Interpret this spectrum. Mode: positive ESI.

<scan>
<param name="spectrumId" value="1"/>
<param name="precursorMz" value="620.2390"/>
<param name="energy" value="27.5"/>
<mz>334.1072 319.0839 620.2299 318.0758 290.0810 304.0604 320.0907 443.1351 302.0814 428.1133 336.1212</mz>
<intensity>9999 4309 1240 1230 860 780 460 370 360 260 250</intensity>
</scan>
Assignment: Ranked ion formulas (unconfirmed): C36H34N3O7+ 0.15.

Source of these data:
Study organism: Coptis chinensis
Instrument: Q Exactive
Title: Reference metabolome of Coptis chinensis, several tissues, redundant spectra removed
